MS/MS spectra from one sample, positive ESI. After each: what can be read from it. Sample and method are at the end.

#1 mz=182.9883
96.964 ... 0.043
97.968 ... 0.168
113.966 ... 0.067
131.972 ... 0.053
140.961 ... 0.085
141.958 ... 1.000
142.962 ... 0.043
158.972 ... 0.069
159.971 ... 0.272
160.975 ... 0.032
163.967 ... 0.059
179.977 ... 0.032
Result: Reads as inorganic or metal-containing ion. tR 11 s.

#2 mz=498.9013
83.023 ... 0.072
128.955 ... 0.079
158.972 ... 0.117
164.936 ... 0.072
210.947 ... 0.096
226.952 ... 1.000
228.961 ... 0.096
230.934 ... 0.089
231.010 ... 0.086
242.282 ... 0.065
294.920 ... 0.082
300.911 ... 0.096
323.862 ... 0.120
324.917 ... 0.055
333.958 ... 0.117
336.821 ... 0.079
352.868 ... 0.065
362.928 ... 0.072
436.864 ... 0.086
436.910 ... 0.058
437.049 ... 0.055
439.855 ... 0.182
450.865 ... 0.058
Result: Reads as inorganic or metal-containing ion. This scan alone may not settle the call. tR 15 s.

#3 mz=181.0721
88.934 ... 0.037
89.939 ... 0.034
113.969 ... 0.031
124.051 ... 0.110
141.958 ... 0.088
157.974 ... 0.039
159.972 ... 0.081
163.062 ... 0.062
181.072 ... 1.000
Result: The ion is C7H9N4O2+. This scan alone may not settle the call. tR 108 s.

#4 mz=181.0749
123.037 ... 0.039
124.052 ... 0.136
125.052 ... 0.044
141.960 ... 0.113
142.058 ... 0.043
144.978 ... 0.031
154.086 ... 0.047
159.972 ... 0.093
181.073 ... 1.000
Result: Reads as inorganic or metal-containing ion. This scan alone may not settle the call. tR 112 s.

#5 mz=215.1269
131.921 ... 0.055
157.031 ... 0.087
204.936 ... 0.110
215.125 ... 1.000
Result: Best ion formula, uncertain: C11H19O4+. Another ion of the same compound would help confirm this. tR 144 s.

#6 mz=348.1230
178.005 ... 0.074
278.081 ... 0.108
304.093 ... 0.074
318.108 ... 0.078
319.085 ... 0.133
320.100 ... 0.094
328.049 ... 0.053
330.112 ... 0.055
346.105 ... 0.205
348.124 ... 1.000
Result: Best ion formula, uncertain: C21H18NO4+. tR 148 s.
Fragment ions: 278.081 C17H12NO3+ (C4H6O lost); 304.093 C19H14NO3+ (C2H4O lost); 318.108 C20H16NO3+ (CH2O lost); 330.112 C21H16NO3+ (H2O lost); 348.124 C21H18NO4+ precursor

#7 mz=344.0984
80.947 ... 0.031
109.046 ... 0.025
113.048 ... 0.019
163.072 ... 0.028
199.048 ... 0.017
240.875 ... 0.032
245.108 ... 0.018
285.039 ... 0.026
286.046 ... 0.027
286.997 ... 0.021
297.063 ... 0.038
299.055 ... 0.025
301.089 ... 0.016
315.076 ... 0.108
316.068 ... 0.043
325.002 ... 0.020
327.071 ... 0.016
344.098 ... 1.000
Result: Best ion formula, uncertain: C18H16ClFN3O+. This scan alone may not settle the call. tR 149 s.

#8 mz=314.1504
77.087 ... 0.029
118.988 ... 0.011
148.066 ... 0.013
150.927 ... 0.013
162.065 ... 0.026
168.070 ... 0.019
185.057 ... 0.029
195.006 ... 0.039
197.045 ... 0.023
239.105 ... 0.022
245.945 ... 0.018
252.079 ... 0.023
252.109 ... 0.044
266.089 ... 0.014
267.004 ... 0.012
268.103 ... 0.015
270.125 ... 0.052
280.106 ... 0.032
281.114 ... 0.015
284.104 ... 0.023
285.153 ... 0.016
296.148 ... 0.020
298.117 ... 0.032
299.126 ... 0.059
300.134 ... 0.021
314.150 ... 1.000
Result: Best ion formula, uncertain: C17H20N3O3+. tR 152 s.
Fragment ions: 162.065 C8H8N3O+ (C9H12O2 lost); 239.105 C16H15O2+ (CH5N3O lost); 252.109 C15H14N3O+ (C2H6O2 lost); 266.089 C15H12N3O2+ (C2H8O lost); 270.125 C15H16N3O2+ (C2H4O lost); 280.106 C16H14N3O2+ (CH6O lost); 284.104 C15H14N3O3+ (C2H6 lost); 298.117 C16H16N3O3+ (CH4 lost); 300.134 C16H18N3O3+ (CH2 lost); 314.150 C17H20N3O3+ precursor

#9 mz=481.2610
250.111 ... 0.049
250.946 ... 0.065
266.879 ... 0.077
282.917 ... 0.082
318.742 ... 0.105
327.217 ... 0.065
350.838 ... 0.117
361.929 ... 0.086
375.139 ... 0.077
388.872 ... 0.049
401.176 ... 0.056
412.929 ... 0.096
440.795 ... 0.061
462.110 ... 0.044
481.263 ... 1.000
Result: The ion is C20H42NaO11+. Another ion of the same compound would help confirm this. tR 152 s.

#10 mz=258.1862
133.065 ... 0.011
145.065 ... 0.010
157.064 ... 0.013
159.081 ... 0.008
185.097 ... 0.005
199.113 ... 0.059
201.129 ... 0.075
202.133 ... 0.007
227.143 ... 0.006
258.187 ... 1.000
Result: The ion is C17H24NO+. tR 153 s.
Fragment ions: 133.065 C9H9O+ (C8H15N lost); 145.065 C10H9O+ (C7H15N lost); 157.064 C11H9O+ (C6H15N lost); 199.113 C14H15O+ (C3H9N lost); 227.143 C16H19O+ (CH5N lost); 258.187 C17H24NO+ precursor

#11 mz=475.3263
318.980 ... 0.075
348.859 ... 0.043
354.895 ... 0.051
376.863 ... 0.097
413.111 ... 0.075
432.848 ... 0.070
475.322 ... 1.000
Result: The ion is C24H44N4NaO4+. Another ion of the same compound would help confirm this. tR 158 s.

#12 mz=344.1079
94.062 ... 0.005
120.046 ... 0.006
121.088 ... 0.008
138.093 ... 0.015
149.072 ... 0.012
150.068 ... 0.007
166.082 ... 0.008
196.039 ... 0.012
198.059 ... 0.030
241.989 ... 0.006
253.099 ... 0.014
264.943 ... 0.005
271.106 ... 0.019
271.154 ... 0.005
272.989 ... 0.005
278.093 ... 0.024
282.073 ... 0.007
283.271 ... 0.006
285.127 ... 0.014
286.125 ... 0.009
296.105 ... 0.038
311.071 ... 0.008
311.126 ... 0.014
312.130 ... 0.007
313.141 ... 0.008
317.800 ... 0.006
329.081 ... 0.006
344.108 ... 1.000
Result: Best ion formula, uncertain: C17H18N3O3S+. tR 159 s.

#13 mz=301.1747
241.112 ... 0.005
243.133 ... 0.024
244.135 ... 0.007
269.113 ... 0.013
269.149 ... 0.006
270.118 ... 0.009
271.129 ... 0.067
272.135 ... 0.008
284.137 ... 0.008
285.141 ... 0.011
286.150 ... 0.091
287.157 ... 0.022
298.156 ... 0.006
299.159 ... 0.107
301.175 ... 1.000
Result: Ranked ion formulas (unconfirmed): C14H25N2O5+, score 0.39. tR 163 s.

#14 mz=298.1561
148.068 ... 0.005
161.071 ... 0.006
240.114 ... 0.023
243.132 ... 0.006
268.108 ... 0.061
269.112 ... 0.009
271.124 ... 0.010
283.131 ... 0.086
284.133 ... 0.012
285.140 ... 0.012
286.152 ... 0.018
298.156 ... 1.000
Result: C17H20N3O2+; most likely C17H19N3O2 as [M+H]+. No structure assigned. This scan alone may not settle the call. tR 164 s.
Fragment ions: 161.071 C9H9N2O+ (C8H11NO lost); 268.108 C15H14N3O2+ (C2H6 lost); 298.156 C17H20N3O2+ precursor

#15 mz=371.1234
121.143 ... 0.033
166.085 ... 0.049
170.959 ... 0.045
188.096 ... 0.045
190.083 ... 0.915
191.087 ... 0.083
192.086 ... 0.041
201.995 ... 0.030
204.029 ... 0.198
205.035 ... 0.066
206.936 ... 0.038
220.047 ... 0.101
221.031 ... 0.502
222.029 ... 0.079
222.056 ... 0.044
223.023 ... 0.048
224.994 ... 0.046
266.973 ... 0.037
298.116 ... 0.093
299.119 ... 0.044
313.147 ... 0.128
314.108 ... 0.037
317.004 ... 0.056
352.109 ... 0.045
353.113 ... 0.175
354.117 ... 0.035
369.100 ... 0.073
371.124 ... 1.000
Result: Precursor loses H2O to 353.113. Ranked ion formulas (unconfirmed): C12H24N2O9P+, score 0.15. tR 166 s.

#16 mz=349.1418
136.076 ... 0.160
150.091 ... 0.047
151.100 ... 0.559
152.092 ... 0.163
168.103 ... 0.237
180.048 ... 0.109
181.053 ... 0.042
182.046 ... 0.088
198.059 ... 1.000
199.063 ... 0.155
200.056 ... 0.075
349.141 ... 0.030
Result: Best ion formula, uncertain: C20H22NaO4+. Another ion of the same compound would help confirm this. Some main peaks are unassigned, so the spectrum may be mixed. tR 166 s.

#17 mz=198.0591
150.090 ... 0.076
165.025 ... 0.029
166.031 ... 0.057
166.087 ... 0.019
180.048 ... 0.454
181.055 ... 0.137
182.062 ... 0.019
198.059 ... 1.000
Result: C9H12NO2S+; most likely C9H11NO2S as [M+H]+. No structure assigned. tR 166 s.
Fragment ions: 150.090 C9H12NO+ (OS lost); 166.031 C8H8NOS+ (CH4O lost); 180.048 C9H10NOS+ (H2O lost); 198.059 C9H12NO2S+ precursor

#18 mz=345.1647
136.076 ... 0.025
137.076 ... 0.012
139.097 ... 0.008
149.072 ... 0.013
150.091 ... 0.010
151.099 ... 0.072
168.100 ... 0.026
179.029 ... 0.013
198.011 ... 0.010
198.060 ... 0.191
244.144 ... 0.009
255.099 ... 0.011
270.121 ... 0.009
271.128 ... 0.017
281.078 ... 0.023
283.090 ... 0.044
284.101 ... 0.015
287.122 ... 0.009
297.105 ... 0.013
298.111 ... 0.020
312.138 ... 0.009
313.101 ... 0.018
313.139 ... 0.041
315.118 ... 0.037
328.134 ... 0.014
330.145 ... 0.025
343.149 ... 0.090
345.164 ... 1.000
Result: Precursor loses CH4O to 313.139. Ranked ion formulas (unconfirmed): C15H25N2O7+, score 0.18. tR 169 s.

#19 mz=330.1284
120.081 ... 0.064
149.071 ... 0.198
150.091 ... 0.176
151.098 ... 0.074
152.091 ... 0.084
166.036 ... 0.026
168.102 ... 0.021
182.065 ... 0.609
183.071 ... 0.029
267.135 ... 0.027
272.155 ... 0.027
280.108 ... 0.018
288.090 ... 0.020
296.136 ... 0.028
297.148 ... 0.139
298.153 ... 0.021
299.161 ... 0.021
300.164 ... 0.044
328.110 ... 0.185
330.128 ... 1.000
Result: [M+H]+ of C17H19N3O2S, probably Ufiprazole, COc1ccc2nc(SCc3ncc(C)c(OC)c3C)[nH]c2c1. tR 175 s.

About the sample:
Sample origin: Homo sapiens
Mass spectrometer: maXis
Run type: standard
Title: DrugMetabolism
Tags: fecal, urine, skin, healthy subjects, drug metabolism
